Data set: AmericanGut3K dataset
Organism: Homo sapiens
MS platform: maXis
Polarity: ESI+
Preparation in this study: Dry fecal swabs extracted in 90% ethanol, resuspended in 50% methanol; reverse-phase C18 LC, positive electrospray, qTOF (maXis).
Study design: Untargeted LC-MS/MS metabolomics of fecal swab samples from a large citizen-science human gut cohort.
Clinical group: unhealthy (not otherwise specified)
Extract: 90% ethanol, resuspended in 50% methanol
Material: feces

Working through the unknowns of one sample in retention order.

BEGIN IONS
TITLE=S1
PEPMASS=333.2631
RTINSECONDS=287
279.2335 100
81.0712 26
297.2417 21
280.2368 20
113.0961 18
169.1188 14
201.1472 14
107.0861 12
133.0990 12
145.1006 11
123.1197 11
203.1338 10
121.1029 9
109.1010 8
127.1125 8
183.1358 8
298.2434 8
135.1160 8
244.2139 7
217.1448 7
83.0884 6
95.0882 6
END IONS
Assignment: Precursor loses 2 H2O to 297.2417. Ion formula probably C18H37O5+. This scan alone may not settle the call.

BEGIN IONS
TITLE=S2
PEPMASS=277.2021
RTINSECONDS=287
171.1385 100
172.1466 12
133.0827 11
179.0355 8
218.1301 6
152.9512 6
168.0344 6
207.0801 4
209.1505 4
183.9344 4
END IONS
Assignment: Ion formula probably C14H29O5+. This scan alone may not settle the call.
Candidates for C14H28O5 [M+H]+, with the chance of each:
- 2-[2-(2-hydroxyethoxy)ethoxy]ethyl octanoate, CCCCCCCC(=O)OCCOCCOCCO 10%
- 2-[2-(2-hydroxyethoxy)ethoxy]ethyl 2-ethylhexanoate, CCCCC(CC)C(=O)OCCOCCOCCO 3%
- 2-[2-(2-hydroxyethoxy)ethoxy]ethyl 6-methylheptanoate, CC(C)CCCCC(=O)OCCOCCOCCO 3%
- not listed 84%

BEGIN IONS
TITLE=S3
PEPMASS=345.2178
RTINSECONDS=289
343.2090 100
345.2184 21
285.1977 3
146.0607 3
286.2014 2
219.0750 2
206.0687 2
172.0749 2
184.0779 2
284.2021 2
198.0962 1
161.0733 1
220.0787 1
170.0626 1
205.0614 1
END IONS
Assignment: Ion formula probably C20H29N2O3+. This scan alone may not settle the call. Some main peaks are unassigned, so the spectrum may be mixed.

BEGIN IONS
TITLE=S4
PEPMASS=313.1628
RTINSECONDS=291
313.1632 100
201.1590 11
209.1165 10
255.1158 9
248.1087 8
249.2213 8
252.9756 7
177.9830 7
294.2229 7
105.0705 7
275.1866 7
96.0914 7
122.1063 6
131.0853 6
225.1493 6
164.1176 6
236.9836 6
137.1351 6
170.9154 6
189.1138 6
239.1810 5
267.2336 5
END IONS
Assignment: Ion formula probably C14H26NaO6+. This scan alone may not settle the call.

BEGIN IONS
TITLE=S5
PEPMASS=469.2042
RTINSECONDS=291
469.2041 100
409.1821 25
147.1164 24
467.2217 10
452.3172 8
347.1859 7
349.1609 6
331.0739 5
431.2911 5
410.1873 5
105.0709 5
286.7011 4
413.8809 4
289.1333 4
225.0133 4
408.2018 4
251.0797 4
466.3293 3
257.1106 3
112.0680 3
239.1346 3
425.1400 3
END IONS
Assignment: Precursor loses C2H4O2 to 409.1821. Ion formula probably C21H34NaO10+.

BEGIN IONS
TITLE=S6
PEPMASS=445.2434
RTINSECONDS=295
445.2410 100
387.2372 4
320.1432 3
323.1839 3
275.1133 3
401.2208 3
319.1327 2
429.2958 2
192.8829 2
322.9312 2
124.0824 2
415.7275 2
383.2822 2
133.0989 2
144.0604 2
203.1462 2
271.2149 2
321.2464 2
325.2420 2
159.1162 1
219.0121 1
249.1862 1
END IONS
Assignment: Ion formula probably C20H38NaO9+. This scan alone may not settle the call.

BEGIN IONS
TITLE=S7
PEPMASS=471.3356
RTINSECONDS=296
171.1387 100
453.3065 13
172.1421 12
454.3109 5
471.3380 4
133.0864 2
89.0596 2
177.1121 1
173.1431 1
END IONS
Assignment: Fragments with one fitting formula: 171.1387 C10H19O2+. Candidate ion formulas, none certain: C24H47N4O3S+ 0.18. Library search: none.

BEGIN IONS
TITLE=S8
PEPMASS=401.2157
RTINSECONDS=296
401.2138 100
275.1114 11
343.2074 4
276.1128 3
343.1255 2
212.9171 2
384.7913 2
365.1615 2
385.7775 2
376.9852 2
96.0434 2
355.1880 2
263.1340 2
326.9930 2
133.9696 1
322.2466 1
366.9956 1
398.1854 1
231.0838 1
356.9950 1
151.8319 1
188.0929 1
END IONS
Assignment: Composition C18H34NaO8+; not identified further. This scan alone may not settle the call.

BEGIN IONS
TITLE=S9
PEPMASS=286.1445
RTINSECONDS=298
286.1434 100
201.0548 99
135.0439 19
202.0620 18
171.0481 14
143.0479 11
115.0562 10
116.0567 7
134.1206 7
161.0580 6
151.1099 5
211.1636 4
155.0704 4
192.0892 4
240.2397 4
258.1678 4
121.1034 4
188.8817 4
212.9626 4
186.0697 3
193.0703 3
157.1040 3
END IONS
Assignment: Composition C17H20NO3+; not identified further. Class: Benzodioxoles. This scan alone may not settle the call.

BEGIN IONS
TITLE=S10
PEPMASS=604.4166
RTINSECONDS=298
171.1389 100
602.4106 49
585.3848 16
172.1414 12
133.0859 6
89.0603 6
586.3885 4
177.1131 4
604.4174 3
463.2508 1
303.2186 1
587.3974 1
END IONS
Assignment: Fragments with one fitting formula: 89.0603 C4H9O2+. No formula scored well. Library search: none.

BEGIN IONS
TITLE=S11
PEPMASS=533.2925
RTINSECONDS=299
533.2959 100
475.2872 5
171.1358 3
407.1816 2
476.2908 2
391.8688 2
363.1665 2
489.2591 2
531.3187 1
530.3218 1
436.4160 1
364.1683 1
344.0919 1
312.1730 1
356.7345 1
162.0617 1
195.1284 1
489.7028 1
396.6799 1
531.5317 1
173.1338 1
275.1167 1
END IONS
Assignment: Ion formula probably C24H46NaO11+. This scan alone may not settle the call.

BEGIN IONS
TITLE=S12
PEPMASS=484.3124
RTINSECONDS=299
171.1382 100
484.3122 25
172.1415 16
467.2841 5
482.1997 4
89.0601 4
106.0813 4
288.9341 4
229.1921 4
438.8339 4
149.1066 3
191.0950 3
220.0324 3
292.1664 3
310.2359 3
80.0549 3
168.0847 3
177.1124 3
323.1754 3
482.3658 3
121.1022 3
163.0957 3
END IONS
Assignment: Tentatively CCCCCCCC(=O)OCCOCCOCCOCCOCCOCCOCC(=O)O (C22H42O10, [M+NH4]+). Class: Carboxylic acids and derivatives. This scan alone may not settle the call.
Candidates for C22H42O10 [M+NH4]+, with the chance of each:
- CCCCCCCC(=O)OCCOCCOCCOCCOCCOCCOCC(=O)O 70%
- not listed 30%

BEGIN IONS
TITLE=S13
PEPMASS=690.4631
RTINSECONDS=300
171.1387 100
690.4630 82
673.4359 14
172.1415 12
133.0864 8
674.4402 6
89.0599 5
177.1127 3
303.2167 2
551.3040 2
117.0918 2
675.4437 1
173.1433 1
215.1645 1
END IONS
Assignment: Precursor loses NH3 to 673.4359. Ion formula probably C32H68NO14+. This scan alone may not settle the call.

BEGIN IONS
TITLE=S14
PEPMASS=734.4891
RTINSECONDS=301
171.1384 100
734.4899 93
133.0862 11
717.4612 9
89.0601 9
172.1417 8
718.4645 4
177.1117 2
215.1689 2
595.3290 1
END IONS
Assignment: [M+NH4]+ of C34H68O15, probably CCCCCCCC(=O)OCCOCCOCCOCCOCCOCCOCCOCCOCCOCCOCCOCCOCCO. Class: Fatty Acyls.
Candidates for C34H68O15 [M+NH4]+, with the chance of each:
- CCCCCCCC(=O)OCCOCCOCCOCCOCCOCCOCCOCCOCCOCCOCCOCCOCCO 74%
- CCCCC(CC)C(=O)OCCOCCOCCOCCOCCOCCOCCOCCOCCOCCOCCOCCOCCO 4%
- not listed 22%

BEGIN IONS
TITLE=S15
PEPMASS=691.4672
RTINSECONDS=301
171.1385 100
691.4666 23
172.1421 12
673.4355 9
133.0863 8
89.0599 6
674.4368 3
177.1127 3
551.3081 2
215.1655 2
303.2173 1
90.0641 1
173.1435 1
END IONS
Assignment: Tentatively CCCCCCCC(=O)OCCOCCOCCOCCOCCOCCOCCOCCOCCOCCOCCOCCO (C32H64O14, [M+NH4]+). What was isolated is the M+1 isotope of that ion.

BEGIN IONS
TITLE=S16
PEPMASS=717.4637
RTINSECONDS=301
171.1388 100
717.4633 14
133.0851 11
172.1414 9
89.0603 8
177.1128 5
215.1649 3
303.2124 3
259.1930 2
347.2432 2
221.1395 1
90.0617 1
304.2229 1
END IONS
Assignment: Ion formula probably C34H69O15+. This scan alone may not settle the call.

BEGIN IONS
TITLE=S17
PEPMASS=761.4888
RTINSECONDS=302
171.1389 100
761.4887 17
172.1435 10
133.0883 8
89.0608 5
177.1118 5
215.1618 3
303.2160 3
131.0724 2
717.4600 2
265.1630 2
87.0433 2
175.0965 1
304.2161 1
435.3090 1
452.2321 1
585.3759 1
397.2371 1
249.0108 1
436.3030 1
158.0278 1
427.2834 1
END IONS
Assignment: Ion formula probably C36H73O16+. This scan alone may not settle the call.

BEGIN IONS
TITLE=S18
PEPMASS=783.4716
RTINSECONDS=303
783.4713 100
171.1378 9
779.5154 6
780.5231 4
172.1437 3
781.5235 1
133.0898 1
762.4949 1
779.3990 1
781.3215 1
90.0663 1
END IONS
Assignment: Tentatively CCCCCCCC(=O)OCCOCCOCCOCCOCCOCCOCCOCCOCCOCCOCCOCCOCCOCCO (C36H72O16, [M+Na]+).

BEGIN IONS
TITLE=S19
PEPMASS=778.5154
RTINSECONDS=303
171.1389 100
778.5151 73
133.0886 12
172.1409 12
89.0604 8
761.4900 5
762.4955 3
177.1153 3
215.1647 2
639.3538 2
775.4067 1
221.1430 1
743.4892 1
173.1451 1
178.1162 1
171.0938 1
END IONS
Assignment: Composition C36H76NO16+; not identified further. Another ion of the same compound would help confirm this.

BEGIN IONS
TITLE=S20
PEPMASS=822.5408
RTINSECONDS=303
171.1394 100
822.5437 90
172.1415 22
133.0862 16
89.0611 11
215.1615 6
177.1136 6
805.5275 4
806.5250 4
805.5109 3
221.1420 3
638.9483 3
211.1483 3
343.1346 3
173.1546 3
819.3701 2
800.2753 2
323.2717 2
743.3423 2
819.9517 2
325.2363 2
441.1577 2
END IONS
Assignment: Ion formula probably C38H80NO17+. Another ion of the same compound would help confirm this.

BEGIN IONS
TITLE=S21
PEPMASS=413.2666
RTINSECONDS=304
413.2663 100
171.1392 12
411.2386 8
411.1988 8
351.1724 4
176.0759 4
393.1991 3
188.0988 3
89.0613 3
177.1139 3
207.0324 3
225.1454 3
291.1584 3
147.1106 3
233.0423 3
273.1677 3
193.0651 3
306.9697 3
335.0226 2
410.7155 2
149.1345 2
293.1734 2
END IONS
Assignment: Ion formula probably C24H38NaO4+. This scan alone may not settle the call.

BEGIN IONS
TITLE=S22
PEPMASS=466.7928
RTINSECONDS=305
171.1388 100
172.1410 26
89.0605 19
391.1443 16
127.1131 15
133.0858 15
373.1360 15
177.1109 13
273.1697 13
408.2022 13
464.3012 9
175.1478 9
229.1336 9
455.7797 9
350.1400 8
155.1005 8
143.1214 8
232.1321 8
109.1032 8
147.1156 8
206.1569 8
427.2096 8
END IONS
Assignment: Fragments with one fitting formula: 89.0605 C4H9O2+. Commonly read as 89.0605 (polyethylene glycol unit), though other structures fit. No formula scored well. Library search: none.
